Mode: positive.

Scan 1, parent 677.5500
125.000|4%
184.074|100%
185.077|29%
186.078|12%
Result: Reads as inorganic or metal-containing ion. This scan alone may not settle the call. Retention 16.0 min.

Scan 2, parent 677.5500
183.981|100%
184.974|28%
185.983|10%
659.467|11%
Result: Reads as inorganic or metal-containing ion. Retention 16.0 min.

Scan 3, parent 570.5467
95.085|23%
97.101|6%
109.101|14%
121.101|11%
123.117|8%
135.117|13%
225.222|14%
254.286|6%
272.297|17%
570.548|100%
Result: Low-mass fragments fit 135.117 C10H15+, 123.117 C9H15+, 121.101 C9H13+, 109.101 C8H13+, 97.101 C7H13+, 95.085 C7H11+. Formula: undetermined. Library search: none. Retention 16.1 min.

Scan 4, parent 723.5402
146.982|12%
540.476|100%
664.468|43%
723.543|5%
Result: A weak lead: SM 34:2;O2, C39H77N2O6P, [M+Na]+. Retention 16.6 min.
Peak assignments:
723.543 C39H77N2NaO6P+ (precursor)
664.468 C36H68NNaO6P+ (loss of C3H9N)
540.476 C34H63NNaO2+
146.982 C2H5NaO4P+

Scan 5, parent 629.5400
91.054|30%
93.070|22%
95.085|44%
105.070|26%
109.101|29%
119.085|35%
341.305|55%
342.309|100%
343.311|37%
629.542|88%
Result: Tentative composition C41H71O4+. What was isolated is the M+2 isotope of that ion. Retention 16.9 min.

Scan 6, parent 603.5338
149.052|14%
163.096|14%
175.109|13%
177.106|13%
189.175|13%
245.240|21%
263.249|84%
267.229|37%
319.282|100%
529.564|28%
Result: Tentative composition C39H71O4+. This scan alone may not settle the call. Much of the strong signal is not assigned to this ion. Retention 17.1 min.

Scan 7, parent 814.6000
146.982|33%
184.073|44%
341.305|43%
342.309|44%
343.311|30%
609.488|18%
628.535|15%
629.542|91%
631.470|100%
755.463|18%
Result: Formula: undetermined. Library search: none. Retention 17.2 min.

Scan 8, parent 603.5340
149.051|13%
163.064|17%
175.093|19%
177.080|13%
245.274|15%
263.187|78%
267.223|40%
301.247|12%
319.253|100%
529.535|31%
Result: Tentative composition C39H71O4+. This scan alone may not settle the call. Much of the strong signal is not assigned to this ion. Retention 17.3 min.

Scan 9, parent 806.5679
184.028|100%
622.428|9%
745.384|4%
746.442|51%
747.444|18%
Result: Tentative composition C46H81NO8P+. Likely class: Glycerophospholipids. This scan alone may not settle the call. Retention 17.7 min.
Peak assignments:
184.028 C8H9O3P+•

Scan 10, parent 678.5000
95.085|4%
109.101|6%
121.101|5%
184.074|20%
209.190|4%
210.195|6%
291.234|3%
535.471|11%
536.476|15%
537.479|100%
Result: Tentative composition C44H69ClNO2+. This scan alone may not settle the call. Retention 18.1 min.

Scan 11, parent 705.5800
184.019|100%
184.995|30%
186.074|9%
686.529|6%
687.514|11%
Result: Tentative composition C40H82O7P+. This scan alone may not settle the call. Much of the strong signal is not assigned to this ion. Retention 18.5 min.

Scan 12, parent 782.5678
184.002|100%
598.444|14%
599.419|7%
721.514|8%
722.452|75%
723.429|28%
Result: Tentative composition C44H81NO8P+. Likely class: Glycerophospholipids. This scan alone may not settle the call. Retention 19.0 min.
Peak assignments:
598.444 C30H65NO8P+

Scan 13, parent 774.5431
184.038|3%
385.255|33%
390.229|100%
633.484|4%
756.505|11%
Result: Composition C45H77NO7P+; not identified further. This scan alone may not settle the call. Retention 19.9 min.

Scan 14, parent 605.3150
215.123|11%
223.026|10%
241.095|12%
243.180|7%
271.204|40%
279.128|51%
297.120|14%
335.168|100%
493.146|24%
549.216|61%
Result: Composition C33H51O6P2+; not identified further. This scan alone may not settle the call. Retention 20.1 min.

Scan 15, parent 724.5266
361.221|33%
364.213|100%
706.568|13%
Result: Tentative composition C41H75NO7P+. Retention 20.3 min.

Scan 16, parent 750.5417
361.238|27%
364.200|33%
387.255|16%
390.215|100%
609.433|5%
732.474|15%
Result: Tentative composition C43H77NO7P+. This scan alone may not settle the call. Retention 20.3 min.

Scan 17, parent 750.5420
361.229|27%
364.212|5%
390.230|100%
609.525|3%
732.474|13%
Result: Tentative composition C43H77NO7P+. This scan alone may not settle the call. Retention 20.5 min.

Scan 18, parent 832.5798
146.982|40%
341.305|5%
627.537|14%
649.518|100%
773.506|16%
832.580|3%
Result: A weak lead: PC 38:4, C46H84NO8P, [M+Na]+. Retention 20.7 min.
Peak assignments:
832.580 C46H84NNaO8P+ (precursor)
627.537 C41H71O4+
341.305 C21H41O3+
146.982 C2H5NaO4P+

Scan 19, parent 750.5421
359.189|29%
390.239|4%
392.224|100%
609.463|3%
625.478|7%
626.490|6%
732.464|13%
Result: Composition C43H77NO7P+; not identified further. This scan alone may not settle the call. Retention 20.9 min.

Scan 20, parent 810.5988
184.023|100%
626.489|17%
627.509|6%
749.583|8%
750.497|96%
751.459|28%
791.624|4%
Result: Composition C46H85NO8P+; not identified further. This scan alone may not settle the call. Much of the strong signal is not assigned to this ion. Retention 20.9 min.

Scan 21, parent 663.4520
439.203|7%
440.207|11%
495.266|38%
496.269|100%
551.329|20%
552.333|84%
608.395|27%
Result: Likely Tris(2,4-di-tert-butylphenyl)phosphate, CC(C)(C)c1ccc(OP(=O)(Oc2ccc(C(C)(C)C)cc2C(C)(C)C)Oc2ccc(C(C)(C)C)cc2C(C)(C)C)c(C(C)(C)C)c1 (C42H63O4P, [M+H]+). Retention 21.2 min.

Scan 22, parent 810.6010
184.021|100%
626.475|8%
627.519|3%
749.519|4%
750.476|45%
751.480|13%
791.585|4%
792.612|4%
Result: Tentative composition C46H85NO8P+. Retention 21.3 min.

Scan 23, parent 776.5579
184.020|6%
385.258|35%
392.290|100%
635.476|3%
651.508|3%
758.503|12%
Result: Composition C45H79NO7P+; not identified further. This scan alone may not settle the call. Retention 21.5 min.

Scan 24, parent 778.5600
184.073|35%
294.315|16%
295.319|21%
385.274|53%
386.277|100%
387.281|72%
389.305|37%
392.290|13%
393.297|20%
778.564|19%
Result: Formula: undetermined. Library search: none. Retention 21.5 min.

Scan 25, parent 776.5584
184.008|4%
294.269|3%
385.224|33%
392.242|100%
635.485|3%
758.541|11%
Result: Composition C45H79NO7P+; not identified further. This scan alone may not settle the call. Retention 21.6 min.

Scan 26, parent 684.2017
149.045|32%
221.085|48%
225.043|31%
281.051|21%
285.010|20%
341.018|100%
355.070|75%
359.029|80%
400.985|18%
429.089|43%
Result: Low-mass fragments fit 149.045 C5H9O5+. Formula: undetermined. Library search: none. Retention 21.7 min.

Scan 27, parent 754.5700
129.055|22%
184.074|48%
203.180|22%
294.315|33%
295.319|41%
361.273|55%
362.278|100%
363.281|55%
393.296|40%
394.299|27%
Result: Low-mass fragments fit 129.055 C6H9O3+. Formula: undetermined. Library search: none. Retention 21.8 min.

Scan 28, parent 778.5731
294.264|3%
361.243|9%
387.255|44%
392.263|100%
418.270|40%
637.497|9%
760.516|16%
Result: Composition C45H81NO7P+; not identified further. Likely class: Glycerophospholipids. This scan alone may not settle the call. Retention 21.9 min.
Peak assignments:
637.497 C38H70O5P+
387.255 C27H33NO+•

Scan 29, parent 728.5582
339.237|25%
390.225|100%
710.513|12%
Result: Composition C41H79NO7P+; not identified further. This scan alone may not settle the call. Retention 21.9 min.

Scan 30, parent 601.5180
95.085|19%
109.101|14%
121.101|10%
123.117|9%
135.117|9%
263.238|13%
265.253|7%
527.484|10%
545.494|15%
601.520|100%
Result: Tentative composition C39H69O4+. Retention 22.4 min.
Peak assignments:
601.520 C39H69O4+ (precursor)
545.494 C36H65O3+ (loss of C3H4O)
527.484 C36H63O2+ (loss of C3H6O2)
265.253 C18H33O+
263.238 C18H31O+
135.117 C10H15+
123.117 C9H15+
121.101 C9H13+
109.101 C8H13+
95.085 C7H11+

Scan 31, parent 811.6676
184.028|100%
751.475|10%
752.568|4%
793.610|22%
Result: A weak lead: SM 42:3;O2, C47H91N2O6P, [M+H]+. This scan alone may not settle the call. Retention 22.5 min.
Peak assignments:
184.028 C8H9O3P+•

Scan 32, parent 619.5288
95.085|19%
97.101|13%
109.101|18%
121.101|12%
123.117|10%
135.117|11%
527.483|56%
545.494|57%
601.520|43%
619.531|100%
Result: Ion C39H71O5+, likely [M+H]+ of C39H70O5; structure open. Retention 22.5 min.
Peak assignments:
619.531 C39H71O5+ (precursor)
601.520 C39H69O4+ (loss of H2O)
545.494 C36H65O3+ (loss of C3H6O2)
527.483 C36H63O2+ (loss of C3H8O3)
135.117 C10H15+
123.117 C9H15+
121.101 C9H13+
109.101 C8H13+
97.101 C7H13+
95.085 C7H11+

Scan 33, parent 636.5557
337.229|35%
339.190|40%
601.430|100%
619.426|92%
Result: Tentative composition C39H74NO5+. This scan alone may not settle the call. Much of the strong signal is not assigned to this ion. Retention 22.6 min.

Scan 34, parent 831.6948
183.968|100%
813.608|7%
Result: Tentative composition C47H96N2O7P+. This scan alone may not settle the call. Retention 22.6 min.

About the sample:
Source: Homo sapiens
Acquired on: LTQ Velos ETD
Clinical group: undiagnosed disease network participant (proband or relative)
Material: blood plasma
Method: LC-MS/MS lipidomics, positive mode
Project: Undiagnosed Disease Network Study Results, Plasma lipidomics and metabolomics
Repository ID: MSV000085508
